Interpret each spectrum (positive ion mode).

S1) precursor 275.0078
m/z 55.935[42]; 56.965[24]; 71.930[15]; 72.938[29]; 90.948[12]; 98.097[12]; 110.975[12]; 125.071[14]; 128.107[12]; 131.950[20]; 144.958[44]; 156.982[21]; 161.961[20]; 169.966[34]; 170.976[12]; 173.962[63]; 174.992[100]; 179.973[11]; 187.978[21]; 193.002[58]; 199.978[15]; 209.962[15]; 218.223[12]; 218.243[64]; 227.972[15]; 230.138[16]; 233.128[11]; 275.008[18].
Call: Likely inorganic or metal-containing ion. (p = 0.65) The spectrum may be mixed. RT 2.9 min. CE 40.

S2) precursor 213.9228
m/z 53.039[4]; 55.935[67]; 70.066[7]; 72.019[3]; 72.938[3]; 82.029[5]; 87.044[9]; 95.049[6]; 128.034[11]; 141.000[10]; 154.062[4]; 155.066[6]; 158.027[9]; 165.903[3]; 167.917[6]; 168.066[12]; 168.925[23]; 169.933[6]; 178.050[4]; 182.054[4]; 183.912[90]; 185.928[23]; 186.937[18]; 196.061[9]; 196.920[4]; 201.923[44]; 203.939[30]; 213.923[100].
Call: Likely inorganic or metal-containing ion. (p = 0.80) The spectrum may be mixed. RT 2.9 min. CE 40.

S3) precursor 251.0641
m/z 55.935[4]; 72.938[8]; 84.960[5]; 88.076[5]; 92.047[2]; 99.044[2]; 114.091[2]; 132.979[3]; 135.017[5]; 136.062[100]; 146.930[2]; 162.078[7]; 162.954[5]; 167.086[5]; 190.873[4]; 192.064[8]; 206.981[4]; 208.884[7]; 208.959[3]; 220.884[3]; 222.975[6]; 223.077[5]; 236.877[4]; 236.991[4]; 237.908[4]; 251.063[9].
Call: Small ions: 88.076 C4H10NO+. The spectrum may be mixed. RT 2.9 min. CE 40.

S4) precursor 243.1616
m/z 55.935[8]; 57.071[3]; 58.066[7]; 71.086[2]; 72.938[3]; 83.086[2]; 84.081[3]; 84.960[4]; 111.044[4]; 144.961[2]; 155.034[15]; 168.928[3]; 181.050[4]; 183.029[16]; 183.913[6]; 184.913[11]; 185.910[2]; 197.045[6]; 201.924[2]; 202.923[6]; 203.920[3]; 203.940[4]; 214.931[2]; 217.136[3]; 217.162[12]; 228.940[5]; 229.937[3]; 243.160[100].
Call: Small ions: 84.081 C5H10N+, 83.086 C6H11+, 71.086 C5H11+, 58.066 C3H8N+. Possible markers: 84.081 (lysine or pipecolate immonium). The spectrum may be mixed. RT 2.9 min. CE 40.

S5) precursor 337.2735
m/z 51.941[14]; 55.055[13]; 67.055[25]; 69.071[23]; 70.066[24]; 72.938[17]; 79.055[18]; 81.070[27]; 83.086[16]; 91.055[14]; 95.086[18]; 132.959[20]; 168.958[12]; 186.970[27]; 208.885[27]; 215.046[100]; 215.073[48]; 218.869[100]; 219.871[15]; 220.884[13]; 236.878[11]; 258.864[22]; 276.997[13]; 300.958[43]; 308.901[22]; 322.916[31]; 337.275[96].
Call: Small ions: 95.086 C7H11+, 91.055 C7H7+, 83.086 C6H11+, 81.070 C6H9+, 79.055 C6H7+, 70.066 C4H8N+, 69.071 C5H9+, 67.055 C5H7+, 55.055 C4H7+. Possible markers: 70.066 (proline immonium). The spectrum may be mixed. RT 2.9 min. CE 40.

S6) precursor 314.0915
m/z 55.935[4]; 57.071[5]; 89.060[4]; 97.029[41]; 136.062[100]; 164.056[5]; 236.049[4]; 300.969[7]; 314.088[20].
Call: Likely 5'-Deoxy-5'-(methylsulfinyl)adenosine, C[S+]([O-])CC1OC(n2cnc3c(N)ncnc32)C(O)C1O (C11H15N5O4S, [M+H]+). Class: 5'-deoxyribonucleosides. (p = 0.71). RT 2.9 min. CE 40.
Structure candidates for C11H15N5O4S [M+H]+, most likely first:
0.71 5'-Deoxy-5'-(methylsulfinyl)adenosine, C[S+]([O-])CC1OC(n2cnc3c(N)ncnc32)C(O)C1O
0.29 not listed
Annotated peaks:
97.029 C5H5O2+
89.060 C4H9O2+
57.071 C4H9+

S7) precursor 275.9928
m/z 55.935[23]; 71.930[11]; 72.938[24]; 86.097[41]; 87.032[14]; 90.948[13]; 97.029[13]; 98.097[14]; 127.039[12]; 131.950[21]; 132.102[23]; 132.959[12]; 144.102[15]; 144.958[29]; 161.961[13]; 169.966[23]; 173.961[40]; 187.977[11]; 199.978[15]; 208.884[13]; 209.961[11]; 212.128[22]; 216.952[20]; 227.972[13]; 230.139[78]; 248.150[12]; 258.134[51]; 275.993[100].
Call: Likely inorganic or metal-containing ion. A better scan would help confirm this. (p = 0.78) The spectrum may be mixed. RT 2.9 min. CE 40.

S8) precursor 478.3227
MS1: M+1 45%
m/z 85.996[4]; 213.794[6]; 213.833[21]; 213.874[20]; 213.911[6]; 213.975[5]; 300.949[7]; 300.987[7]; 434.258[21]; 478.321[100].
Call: Ion formula probably C33H40N3+. A better scan would help confirm this. RT 2.9 min. CE 40.

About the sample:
Source: Triticum aestivum
Mass spectrometer: Thermo Q Exactive HF-X Orbitrap
Sample metadata: material: grain; strain: Zhoumai 22; extract: 80% methanol; method: positive polarity, C18; sample source: wheat grains; cultivar: ZM22
Data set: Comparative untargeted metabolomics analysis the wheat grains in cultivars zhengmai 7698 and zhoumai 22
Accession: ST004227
